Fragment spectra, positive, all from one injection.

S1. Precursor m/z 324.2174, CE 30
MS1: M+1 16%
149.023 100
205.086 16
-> Ion C18H30NO4+, likely [M+NH4]+ of C18H26O4; structure open. Likely class: Benzene and substituted derivatives. Observed at 2.9 min.
Peak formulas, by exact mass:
  149.023 C8H5O3+ loss of C10H25NO
Ranked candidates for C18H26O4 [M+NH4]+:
  1-O-butyl 2-O-hexyl benzene-1,2-dicarboxylate, CCCCCCOC(=O)c1ccccc1C(=O)OCCCC, p=13%
  other, p=87%

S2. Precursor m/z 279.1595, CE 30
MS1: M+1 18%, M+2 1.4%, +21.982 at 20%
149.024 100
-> [M+H]+ of C16H22O4; a weak lead is Dibutyl phthalate, CCCCOC(=O)c1ccccc1C(=O)OCCCC or something close to it. Likely class: Benzene and substituted derivatives. Observed at 2.8 min.
Peak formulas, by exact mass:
  149.024 C8H5O3+ loss of C8H18O
Ranked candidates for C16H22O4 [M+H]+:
  Dibutyl phthalate, CCCCOC(=O)c1ccccc1C(=O)OCCCC, p=48%
  Diisobutyl phthalate, CC(C)COC(=O)c1ccccc1C(=O)OCC(C)C, p=7%
  Octyl hydrogen phthalate, CCCCCCCCOC(=O)c1ccccc1C(=O)O, p=5%
  Butyl isobutyl phthalate, CCCCOC(=O)c1ccccc1C(=O)OCC(C)C, p=4%
  other, p=36%

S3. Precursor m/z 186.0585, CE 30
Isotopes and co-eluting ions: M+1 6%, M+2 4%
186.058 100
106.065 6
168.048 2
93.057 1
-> Best ion formula, uncertain: C8H12NO2S+. The call may need more than this one scan. Observed at 2.9 min.
Peak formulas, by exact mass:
  186.058 C8H12NO2S+ (precursor)
  168.048 C8H10NOS+ loss of H2O
  106.065 C7H8N+ loss of CH4O2S
  93.057 C6H7N+•

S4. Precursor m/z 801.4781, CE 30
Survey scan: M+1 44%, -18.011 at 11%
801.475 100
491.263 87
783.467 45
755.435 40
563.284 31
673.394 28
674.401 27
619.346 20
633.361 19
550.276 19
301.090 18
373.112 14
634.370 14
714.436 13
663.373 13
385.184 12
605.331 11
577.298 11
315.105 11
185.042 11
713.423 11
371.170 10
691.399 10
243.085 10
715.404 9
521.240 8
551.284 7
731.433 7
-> Precursor loses H2O to 783.467, C2H6O to 755.435. Observed at 2.9 min.

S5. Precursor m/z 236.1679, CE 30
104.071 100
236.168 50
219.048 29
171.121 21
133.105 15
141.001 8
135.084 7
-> Fragments with one fitting formula: 104.071 C4H10NO2+. Tentative formulas, best first: C11H26NO2S+ (score 0.43, explains 66%). Observed at 2.8 min.

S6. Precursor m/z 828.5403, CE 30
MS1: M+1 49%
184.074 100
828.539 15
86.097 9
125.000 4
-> Likely the lipid PC 36:5;O3 (C44H78NO11P, [M+H]+). Observed at 2.9 min.
Peak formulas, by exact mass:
  828.539 C44H79NO11P+ (precursor)
  184.074 C5H15NO4P+
  125.000 C2H6O4P+
  86.097 C5H12N+

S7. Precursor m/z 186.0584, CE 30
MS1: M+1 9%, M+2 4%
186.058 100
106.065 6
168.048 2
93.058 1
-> Best ion formula, uncertain: C8H12NO2S+. The call may need more than this one scan. Observed at 2.9 min.
Peak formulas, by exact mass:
  186.058 C8H12NO2S+ (precursor)
  168.048 C8H10NOS+ loss of H2O
  106.065 C7H8N+ loss of CH4O2S
  93.058 C6H7N+•

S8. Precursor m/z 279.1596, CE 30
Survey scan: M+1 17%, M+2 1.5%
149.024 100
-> [M+H]+ of C16H22O4; a weak lead is Dibutyl phthalate, CCCCOC(=O)c1ccccc1C(=O)OCCCC or something close to it. Likely class: Benzene and substituted derivatives. Observed at 3.0 min.
Peak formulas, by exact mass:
  149.024 C8H5O3+ loss of C8H18O
Ranked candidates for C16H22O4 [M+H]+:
  Dibutyl phthalate, CCCCOC(=O)c1ccccc1C(=O)OCCCC, p=47%
  Diisobutyl phthalate, CC(C)COC(=O)c1ccccc1C(=O)OCC(C)C, p=7%
  Octyl hydrogen phthalate, CCCCCCCCOC(=O)c1ccccc1C(=O)O, p=5%
  MEHP, CCCCC(CC)COC(=O)c1ccccc1C(=O)O, p=4%
  other, p=37%

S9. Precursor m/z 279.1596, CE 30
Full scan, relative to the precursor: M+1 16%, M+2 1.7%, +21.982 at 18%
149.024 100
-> [M+H]+ of C16H22O4; a weak lead is Dibutyl phthalate, CCCCOC(=O)c1ccccc1C(=O)OCCCC or something close to it. Likely class: Benzene and substituted derivatives. Observed at 2.9 min.
Peak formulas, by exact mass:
  149.024 C8H5O3+ loss of C8H18O
Ranked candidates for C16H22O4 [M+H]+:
  Dibutyl phthalate, CCCCOC(=O)c1ccccc1C(=O)OCCCC, p=48%
  Diisobutyl phthalate, CC(C)COC(=O)c1ccccc1C(=O)OCC(C)C, p=7%
  Octyl hydrogen phthalate, CCCCCCCCOC(=O)c1ccccc1C(=O)O, p=5%
  MEHP, CCCCC(CC)COC(=O)c1ccccc1C(=O)O, p=4%
  other, p=36%

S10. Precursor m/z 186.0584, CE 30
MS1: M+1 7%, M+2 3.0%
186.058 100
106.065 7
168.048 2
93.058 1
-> Best ion formula, uncertain: C8H12NO2S+. The call may need more than this one scan. Observed at 2.9 min.
Peak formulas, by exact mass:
  186.058 C8H12NO2S+ (precursor)
  168.048 C8H10NOS+ loss of H2O
  106.065 C7H8N+ loss of CH4O2S
  93.058 C6H7N+•

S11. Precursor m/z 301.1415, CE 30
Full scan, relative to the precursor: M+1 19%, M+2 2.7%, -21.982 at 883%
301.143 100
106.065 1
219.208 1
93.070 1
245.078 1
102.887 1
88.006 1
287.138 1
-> The ion is C16H22NaO4+. Another ion of the same compound would help confirm this. Observed at 2.9 min.

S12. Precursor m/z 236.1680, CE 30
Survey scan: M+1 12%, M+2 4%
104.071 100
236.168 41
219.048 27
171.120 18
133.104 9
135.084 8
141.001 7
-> Tentative formulas, best first: C11H26NO2S+ (score 0.68, explains 57%). Assuming C11H26NO2S+: fragment formulas: 171.120 C10H19S+, 135.084 C6H15OS+, 133.104 C7H17S+, 104.071 C4H10NO2+. Observed at 2.9 min.

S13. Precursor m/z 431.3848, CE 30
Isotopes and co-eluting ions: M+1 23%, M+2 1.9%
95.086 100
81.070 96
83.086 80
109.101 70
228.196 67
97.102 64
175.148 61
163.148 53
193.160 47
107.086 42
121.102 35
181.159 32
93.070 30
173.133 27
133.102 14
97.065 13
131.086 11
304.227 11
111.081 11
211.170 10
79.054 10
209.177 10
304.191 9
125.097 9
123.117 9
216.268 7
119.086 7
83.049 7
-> Tentative formulas, best first: C24H51N2O4+ (score 0.74, explains 88%). Assuming C24H51N2O4+: fragments: 228.196 C13H26NO2+, 211.170 C13H23O2+, 193.160 C13H21O+, 181.159 C12H21O+, 175.148 C13H19+, 173.133 C13H17+, 163.148 C12H19+, 133.102 C10H13+, 131.086 C10H11+, 125.097 C8H13O+, 123.117 C9H15+, 121.102 C9H13+, 119.086 C9H11+, 111.081 C7H11O+, 109.101 C8H13+, 107.086 C8H11+, 97.102 C7H13+, 97.065 C6H9O+, 95.086 C7H11+, 93.070 C7H9+, 83.086 C6H11+, 83.049 C5H7O+, 81.070 C6H9+, 79.054 C6H7+. Observed at 3.0 min.

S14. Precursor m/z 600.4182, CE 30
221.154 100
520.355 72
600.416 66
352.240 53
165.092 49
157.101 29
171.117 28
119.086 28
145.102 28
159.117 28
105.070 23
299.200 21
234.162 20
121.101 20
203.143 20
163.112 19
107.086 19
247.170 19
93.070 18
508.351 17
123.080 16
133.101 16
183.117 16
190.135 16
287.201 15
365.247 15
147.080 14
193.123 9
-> Fragments with one fitting formula: 171.117 C13H15+, 165.092 C10H13O2+, 163.112 C11H15O+, 159.117 C12H15+, 157.101 C12H13+, 145.102 C11H13+, 133.101 C10H13+, 123.080 C8H11O+, 121.101 C9H13+, 119.086 C9H11+, 107.086 C8H11+, 105.070 C8H9+, 93.070 C7H9+. Observed at 2.9 min.

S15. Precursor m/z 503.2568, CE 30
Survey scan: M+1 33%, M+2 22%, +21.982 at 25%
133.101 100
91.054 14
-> Tentative formulas, best first: C28H40O6P+ (score 0.71, explains 100%). The first would be C28H39O6P as [M+H]+. Assuming C28H40O6P+: fragments: 133.101 C10H13+, 91.054 C7H7+. Observed at 2.9 min.

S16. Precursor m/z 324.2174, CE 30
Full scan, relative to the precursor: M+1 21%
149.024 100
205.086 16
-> [M+NH4]+ of C18H26O4; a weak lead is Dipentyl phthalate, CCCCCOC(=O)c1ccccc1C(=O)OCCCCC or something close to it. Likely class: Benzene and substituted derivatives. Observed at 2.8 min.
Peak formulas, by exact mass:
  149.024 C8H5O3+ loss of C10H25NO
Ranked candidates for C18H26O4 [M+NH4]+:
  Dipentyl phthalate, CCCCCOC(=O)c1ccccc1C(=O)OCCCCC, p=11%
  other, p=89%

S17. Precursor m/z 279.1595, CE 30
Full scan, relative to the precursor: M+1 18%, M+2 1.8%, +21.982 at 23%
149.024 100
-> [M+H]+ of C16H22O4; a weak lead is Dibutyl phthalate, CCCCOC(=O)c1ccccc1C(=O)OCCCC or something close to it. Likely class: Benzene and substituted derivatives. Observed at 2.8 min.
Peak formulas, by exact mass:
  149.024 C8H5O3+ loss of C8H18O
Ranked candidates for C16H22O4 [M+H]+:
  Dibutyl phthalate, CCCCOC(=O)c1ccccc1C(=O)OCCCC, p=48%
  Diisobutyl phthalate, CC(C)COC(=O)c1ccccc1C(=O)OCC(C)C, p=7%
  Octyl hydrogen phthalate, CCCCCCCCOC(=O)c1ccccc1C(=O)O, p=5%
  other, p=40%

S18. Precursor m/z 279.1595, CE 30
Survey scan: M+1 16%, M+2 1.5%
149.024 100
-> [M+H]+ of C16H22O4; a weak lead is Dibutyl phthalate, CCCCOC(=O)c1ccccc1C(=O)OCCCC or something close to it. Likely class: Benzene and substituted derivatives. Observed at 2.9 min.
Peak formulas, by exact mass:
  149.024 C8H5O3+ loss of C8H18O
Ranked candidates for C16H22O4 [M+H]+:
  Dibutyl phthalate, CCCCOC(=O)c1ccccc1C(=O)OCCCC, p=47%
  Diisobutyl phthalate, CC(C)COC(=O)c1ccccc1C(=O)OCC(C)C, p=6%
  Octyl hydrogen phthalate, CCCCCCCCOC(=O)c1ccccc1C(=O)O, p=5%
  other, p=42%

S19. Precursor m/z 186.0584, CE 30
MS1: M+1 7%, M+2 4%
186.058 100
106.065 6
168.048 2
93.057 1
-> Best ion formula, uncertain: C8H12NO2S+. The call may need more than this one scan. Observed at 2.8 min.
Peak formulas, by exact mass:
  186.058 C8H12NO2S+ (precursor)
  168.048 C8H10NOS+ loss of H2O
  106.065 C7H8N+ loss of CH4O2S
  93.057 C6H7N+•

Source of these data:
Organism: Arabidopsis thaliana
Mass spectrometer: Thermo Q Exactive HF hybrid Orbitrap
Sample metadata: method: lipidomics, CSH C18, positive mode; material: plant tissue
Data set: Arabidopsis Nit1 knockout metabolomics
